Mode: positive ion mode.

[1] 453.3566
133.0999 18 C10H13+
135.1168 15 C10H15+
145.0995 12
147.1151 16
159.1173 18 C12H15+
173.1334 18
199.1487 12 C15H19+
355.2631 100 C24H35O2+ loss of C3H14O3
356.2668 18
373.2736 16 C24H37O3+ loss of C3H12O2
Tentative composition C27H49O5+. Likely class: Steroids and steroid derivatives. Confidence 0.89. It comes off at 291 s.

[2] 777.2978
271.1477 8
285.1217 35 C16H17N2O3+
299.1398 100 C17H19N2O3+
300.1431 22
355.2642 7 C24H35O2+
461.1511 6
479.1652 16 C22H27N2O10+
480.1661 6
488.2397 8
777.3033 19 precursor
Likely formula C39H44N4O13 ([M+H]+, ion C39H45N4O13+). Confidence 0.73. It comes off at 292 s.

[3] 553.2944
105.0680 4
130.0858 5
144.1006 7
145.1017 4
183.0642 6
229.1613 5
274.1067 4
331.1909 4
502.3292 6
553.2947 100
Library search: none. No confident formula. Small ions: 145.1017 C11H13+. It comes off at 299 s.

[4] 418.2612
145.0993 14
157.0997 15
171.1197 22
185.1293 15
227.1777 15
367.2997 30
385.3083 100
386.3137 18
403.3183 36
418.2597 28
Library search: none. No confident formula. It comes off at 304 s.

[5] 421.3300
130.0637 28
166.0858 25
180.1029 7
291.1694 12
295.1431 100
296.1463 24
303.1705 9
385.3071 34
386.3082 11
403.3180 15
Tentative composition C26H45O4+. Some main peaks are unassigned, so the spectrum may be mixed. It comes off at 305 s.

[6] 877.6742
337.2527 15 C24H33O+
355.2616 81 C24H35O2+
356.2630 9
357.2738 7
373.2743 100 C24H37O3+
374.2732 13
385.3066 8
391.2838 19 C24H39O4+
409.2933 65 C24H41O5+
410.2971 10
Tentative composition C52H93O10+. A better scan would help confirm this. Confidence 0.90. It comes off at 305 s.
Structure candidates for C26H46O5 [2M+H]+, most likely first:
CC(O)C(O)CCC(C)C1CCC2C3C(O)CC4CC(O)CCC4(C)C3CC(O)C12C: 0.17
CC(CCC(O)CCO)C1CCC2C3C(O)CC4CC(O)CCC4(C)C3CC(O)C12C: 0.09
something else: 0.74

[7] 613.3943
201.1627 23 C15H21+
215.1792 19 C16H23+
255.2102 16 C19H27+
383.3311 100 C27H43O+
384.3336 22
401.3408 73 C27H45O2+
402.3442 24
419.3509 41 C27H47O3+ loss of C6H10O7
420.3543 17
577.3725 21 C33H53O8+ loss of 2 H2O
Likely formula C33H56O10 ([M+H]+, ion C33H57O10+). Likely class: Steroids and steroid derivatives. Confidence 0.73. It comes off at 308 s.

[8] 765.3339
180.1022 27 C10H14NO2+
241.1322 22 C15H17N2O+
299.1373 14 C17H19N2O3+
303.1693 19 C17H23N2O3+
359.1835 39
360.1886 12
475.1703 100 C23H27N2O9+
476.1736 26
640.2503 29
765.3327 40 precursor
Likely formula C39H48N4O12 ([M+H]+, ion C39H49N4O12+). A better scan would help confirm this. Confidence 0.71. It comes off at 314 s.

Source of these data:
Source: Homo sapiens
Mass spectrometer: maXis
Study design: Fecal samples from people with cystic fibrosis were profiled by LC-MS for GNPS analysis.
Run details: material: feces; clinical group: cystic fibrosis
Data set: CF Fecal study
MassIVE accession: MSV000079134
